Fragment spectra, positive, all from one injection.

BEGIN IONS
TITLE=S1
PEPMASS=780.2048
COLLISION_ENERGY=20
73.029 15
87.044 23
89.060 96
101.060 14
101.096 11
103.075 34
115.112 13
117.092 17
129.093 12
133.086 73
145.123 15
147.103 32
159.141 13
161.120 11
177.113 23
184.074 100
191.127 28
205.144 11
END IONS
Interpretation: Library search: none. Formula: undetermined. Fragments with one fitting formula: 129.093 C7H13O2+, 89.060 C4H9O2+, 87.044 C4H7O2+, 73.029 C3H5O2+. Possible markers: 89.060 (polyethylene glycol unit). The spectrum may be mixed. Observed at 5.3 min.

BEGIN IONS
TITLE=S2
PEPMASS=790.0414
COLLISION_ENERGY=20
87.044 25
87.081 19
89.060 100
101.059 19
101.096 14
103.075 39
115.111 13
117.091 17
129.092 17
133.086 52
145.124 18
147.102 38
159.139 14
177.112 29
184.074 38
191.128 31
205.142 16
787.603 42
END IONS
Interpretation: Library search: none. Formula: undetermined. Fragments with one fitting formula: 89.060 C4H9O2+, 87.044 C4H7O2+. Possible markers: 89.060 (polyethylene glycol unit). The spectrum may be mixed. Observed at 5.3 min.

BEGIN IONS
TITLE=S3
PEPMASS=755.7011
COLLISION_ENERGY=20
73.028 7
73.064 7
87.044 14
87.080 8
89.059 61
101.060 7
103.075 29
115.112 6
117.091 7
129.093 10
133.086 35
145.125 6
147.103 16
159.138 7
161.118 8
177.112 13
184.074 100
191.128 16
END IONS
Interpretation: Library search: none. Formula: undetermined. Fragments with one fitting formula: 89.059 C4H9O2+, 87.044 C4H7O2+, 73.028 C3H5O2+. Possible markers: 89.059 (polyethylene glycol unit). The spectrum may be mixed. Observed at 5.3 min.

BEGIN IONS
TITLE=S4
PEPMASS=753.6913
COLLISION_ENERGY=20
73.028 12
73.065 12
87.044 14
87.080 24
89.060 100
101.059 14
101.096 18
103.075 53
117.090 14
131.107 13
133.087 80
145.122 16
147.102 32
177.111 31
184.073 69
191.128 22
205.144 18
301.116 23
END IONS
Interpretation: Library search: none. Formula: undetermined. Fragments with one fitting formula: 89.060 C4H9O2+, 87.044 C4H7O2+, 73.028 C3H5O2+. Possible markers: 89.060 (polyethylene glycol unit). The spectrum may be mixed. Observed at 5.4 min.

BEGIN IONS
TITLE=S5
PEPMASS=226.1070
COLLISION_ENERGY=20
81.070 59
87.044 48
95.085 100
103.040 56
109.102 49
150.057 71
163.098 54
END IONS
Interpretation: Ion formula probably C11H16NO4+. Confidence 0.50. Observed at 5.4 min.
Peak formulas, by exact mass: 150.057 C8H8NO2+; 109.102 C8H13+; 103.040 C4H7O3+; 95.085 C7H11+; 87.044 C4H7O2+; 81.070 C6H9+

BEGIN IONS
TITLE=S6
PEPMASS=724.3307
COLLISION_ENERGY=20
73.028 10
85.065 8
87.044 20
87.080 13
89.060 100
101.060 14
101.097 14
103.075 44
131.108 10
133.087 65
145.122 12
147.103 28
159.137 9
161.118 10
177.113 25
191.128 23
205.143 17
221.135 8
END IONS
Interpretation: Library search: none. Candidate ion formulas, none certain: C39H50NO12+ (100% of fragment height). Fragments with one fitting formula: 89.060 C4H9O2+, 87.044 C4H7O2+, 73.028 C3H5O2+. Possible markers: 89.060 (polyethylene glycol unit). The spectrum may be mixed. Observed at 5.5 min.

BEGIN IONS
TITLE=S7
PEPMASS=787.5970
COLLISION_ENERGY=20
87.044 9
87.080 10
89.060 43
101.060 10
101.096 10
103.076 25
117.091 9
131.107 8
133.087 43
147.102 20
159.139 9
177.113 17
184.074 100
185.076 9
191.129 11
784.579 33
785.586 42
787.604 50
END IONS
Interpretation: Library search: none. Formula: undetermined. Fragments with one fitting formula: 89.060 C4H9O2+, 87.044 C4H7O2+. Possible markers: 89.060 (polyethylene glycol unit). The spectrum may be mixed. Observed at 5.5 min.

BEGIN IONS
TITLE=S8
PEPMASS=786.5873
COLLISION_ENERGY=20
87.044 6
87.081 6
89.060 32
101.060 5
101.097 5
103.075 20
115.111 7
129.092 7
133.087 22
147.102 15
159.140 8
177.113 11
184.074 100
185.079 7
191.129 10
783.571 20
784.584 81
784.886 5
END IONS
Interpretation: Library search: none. Formula: undetermined. Fragments with one fitting formula: 89.060 C4H9O2+, 87.044 C4H7O2+. Possible markers: 89.060 (polyethylene glycol unit). The spectrum may be mixed. Observed at 5.5 min.

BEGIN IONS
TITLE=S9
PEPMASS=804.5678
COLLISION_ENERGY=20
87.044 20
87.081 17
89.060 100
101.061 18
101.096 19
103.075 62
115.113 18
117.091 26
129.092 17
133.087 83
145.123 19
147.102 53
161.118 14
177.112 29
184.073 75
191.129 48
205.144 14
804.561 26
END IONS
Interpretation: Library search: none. Formula: undetermined. Fragments with one fitting formula: 89.060 C4H9O2+, 87.044 C4H7O2+. Possible markers: 89.060 (polyethylene glycol unit). The spectrum may be mixed. Observed at 5.5 min.

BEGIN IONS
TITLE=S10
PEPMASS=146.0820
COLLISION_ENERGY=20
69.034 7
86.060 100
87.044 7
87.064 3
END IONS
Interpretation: Likely 4-acetamidobutanoate, CC(=O)NCCCC(=O)O (C6H11NO3, [M+H]+). Confidence 0.76. Observed at 5.5 min.
Possible structures for C6H11NO3 [M+H]+ (probability): 4-acetamidobutanoate, CC(=O)NCCCC(=O)O 0.76; something else 0.24
Peak formulas, by exact mass: 87.044 C4H7O2+ from *CCCC(=O)O; 86.060 C4H8NO+ from *CCNC(C)=O; 69.034 C4H5O+

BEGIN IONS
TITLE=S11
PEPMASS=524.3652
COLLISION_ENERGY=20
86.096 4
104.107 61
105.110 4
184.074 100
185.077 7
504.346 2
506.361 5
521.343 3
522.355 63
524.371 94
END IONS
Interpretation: Composition C26H55NO7P+; not identified further. Likely class: Glycerophospholipids. This scan alone may not settle the call. Confidence 0.97. Observed at 5.6 min.
Peak formulas, by exact mass: 524.371 C26H55NO7P+ (precursor); 506.361 C26H53NO6P+; 184.074 C5H15NO4P+; 104.107 C5H14NO+

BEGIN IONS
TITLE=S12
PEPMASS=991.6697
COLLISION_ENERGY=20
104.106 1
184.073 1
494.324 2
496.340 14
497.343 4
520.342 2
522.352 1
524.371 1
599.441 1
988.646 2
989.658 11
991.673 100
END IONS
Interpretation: Ion formula probably C48H101N2O14P2+. Observed at 5.6 min.

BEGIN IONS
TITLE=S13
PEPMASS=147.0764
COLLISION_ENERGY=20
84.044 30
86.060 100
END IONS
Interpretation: C5H11N2O3+; most likely C5H10N2O3 as [M+H]+. No structure assigned. Confidence 0.81. Observed at 5.7 min.
Possible structures for C5H10N2O3 [M+H]+ (probability): beta-Ureidoisobutyric acid, CC(CNC(N)=O)C(=O)O 0.05; 4-Ureido-butyric acid, NC(=O)NCCCC(=O)O 0.05; something else 0.90
Peak formulas, by exact mass: 86.060 C4H8NO+; 84.044 C4H6NO+

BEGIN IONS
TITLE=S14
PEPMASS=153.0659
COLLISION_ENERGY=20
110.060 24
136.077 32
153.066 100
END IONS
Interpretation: Composition C7H9N2O2+; not identified further. This scan alone may not settle the call. Observed at 5.7 min.

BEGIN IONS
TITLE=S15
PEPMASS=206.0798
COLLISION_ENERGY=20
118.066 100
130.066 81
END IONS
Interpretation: [M+H]+ of C11H11NO3; probably Indolelactic acid, O=C(O)C(O)Cc1c[nH]c2ccccc12 or a near isomer. Likely class: Indoles and derivatives. Confidence 0.83. Observed at 5.7 min.
Possible structures for C11H11NO3 [M+H]+ (probability): Indolelactic acid, O=C(O)C(O)Cc1c[nH]c2ccccc12 0.18; Gentianamine, C=Cc1cncc2c1C(CO)COC2=O 0.03; something else 0.79
Peak formulas, by exact mass: 130.066 C9H8N+; 118.066 C8H8N+

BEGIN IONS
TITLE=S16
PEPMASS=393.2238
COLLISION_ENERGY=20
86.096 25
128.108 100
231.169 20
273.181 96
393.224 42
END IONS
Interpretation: C17H33N2O8+; most likely C17H32N2O8 as [M+H]+. No structure assigned. Confidence 0.85. Observed at 5.7 min.
Peak formulas, by exact mass: 393.224 C17H33N2O8+ (precursor); 273.181 C13H25N2O4+; 231.169 C11H23N2O3+; 128.108 C7H14NO+; 86.096 C5H12N+

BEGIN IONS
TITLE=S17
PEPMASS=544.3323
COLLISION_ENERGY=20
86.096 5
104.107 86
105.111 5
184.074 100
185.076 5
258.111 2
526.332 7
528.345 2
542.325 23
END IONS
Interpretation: Likely the lipid LPC 20:4 (C28H50NO7P, [M+H]+). Confidence 0.89. Observed at 5.8 min.
Peak formulas, by exact mass: 526.332 C28H49NO6P+; 184.074 C5H15NO4P+; 104.107 C5H14NO+; 86.096 C5H12N+

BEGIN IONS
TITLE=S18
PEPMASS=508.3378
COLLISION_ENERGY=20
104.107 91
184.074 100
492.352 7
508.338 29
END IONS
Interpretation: Likely the lipid LPC 17:1 (C25H50NO7P, [M+H]+). Confidence 0.80. Observed at 5.8 min.
Peak formulas, by exact mass: 508.338 C25H51NO7P+ (precursor); 184.074 C5H15NO4P+; 104.107 C5H14NO+

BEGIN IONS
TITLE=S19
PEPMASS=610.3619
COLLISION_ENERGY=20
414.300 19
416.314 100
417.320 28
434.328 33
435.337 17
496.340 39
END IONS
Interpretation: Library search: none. Formula: undetermined. Losses from the precursor: C6H8O6 to 434.328. Observed at 5.9 min.

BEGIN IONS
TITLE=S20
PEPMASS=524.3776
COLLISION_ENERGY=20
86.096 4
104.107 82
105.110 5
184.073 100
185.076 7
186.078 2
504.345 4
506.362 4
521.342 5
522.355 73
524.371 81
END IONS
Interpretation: Composition C26H55NO7P+; not identified further. Likely class: Glycerophospholipids. This scan alone may not settle the call. Confidence 0.94. Observed at 5.9 min.
Peak formulas, by exact mass: 524.371 C26H55NO7P+ (precursor); 506.362 C26H53NO6P+; 184.073 C5H15NO4P+; 104.107 C5H14NO+

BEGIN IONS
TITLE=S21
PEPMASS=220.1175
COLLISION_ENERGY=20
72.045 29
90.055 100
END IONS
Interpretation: C9H18NO5+; most likely C9H17NO5 as [M+H]+. No structure assigned. Confidence 0.91. Observed at 6.0 min.
Possible structures for C9H17NO5 [M+H]+ (probability): pantothenic acid, CC(C)(CO)C(O)C(=O)NCCC(=O)O 0.11; something else 0.89
Peak formulas, by exact mass: 90.055 C3H8NO2+; 72.045 C3H6NO+

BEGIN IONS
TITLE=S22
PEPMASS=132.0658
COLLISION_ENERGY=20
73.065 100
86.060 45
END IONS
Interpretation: C5H10NO3+; most likely C5H9NO3 as [M+H]+. No structure assigned. Confidence 0.96. Observed at 6.0 min.
Possible structures for C5H9NO3 [M+H]+ (probability): N-acetylalanine, CC(=O)NC(C)C(=O)O 0.18; 4-hydroxybut-2-enyl carbamate, NC(=O)OCC=CCO 0.06; 4-hydroxyproline, O=C(O)C1CC(O)CN1 0.06; something else 0.70
Peak formulas, by exact mass: 86.060 C4H8NO+; 73.065 C4H9O+

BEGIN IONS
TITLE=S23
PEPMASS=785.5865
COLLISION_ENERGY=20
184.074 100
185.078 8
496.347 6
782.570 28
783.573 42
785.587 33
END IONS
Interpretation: Likely the lipid PC 36:3 (C44H82NO8P, [M+H]+). The selected precursor is its M+1 isotope peak. Confidence 0.75. Observed at 6.0 min.

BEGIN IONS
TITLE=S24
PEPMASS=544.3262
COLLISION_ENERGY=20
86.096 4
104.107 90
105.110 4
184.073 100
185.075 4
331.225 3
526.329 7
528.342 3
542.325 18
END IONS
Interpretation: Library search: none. Candidate ion formulas, none certain: C24H51NO10P+ (71% of fragment height). Fragments with one fitting formula: 104.107 C5H14NO+. Possible markers: 104.107 (choline). Observed at 6.0 min.

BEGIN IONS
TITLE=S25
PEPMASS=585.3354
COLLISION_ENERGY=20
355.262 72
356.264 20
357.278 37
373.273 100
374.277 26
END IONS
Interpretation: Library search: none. Candidate ion formulas, none certain: C34H50O6P+ (100% of fragment height). Observed at 6.0 min.

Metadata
Sample origin: Homo sapiens
Instrument: Bruker Impact II QqTOF
Preparation in this study: Serum extracted with methanol and methyl tert-butyl ether, polar phase reconstituted in acetonitrile/water; HILIC (SeQuant ZIC-pHILIC) LC-MS/MS on Bruker Impact II QqTOF, data-dependent acquisition, positive mode.
Clinical group: compensated NAFLD-related cirrhosis
Method: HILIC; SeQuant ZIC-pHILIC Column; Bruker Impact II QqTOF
Material: serum
Run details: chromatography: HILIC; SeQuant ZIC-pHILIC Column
Study: Cirrhosis-related metabolomics study
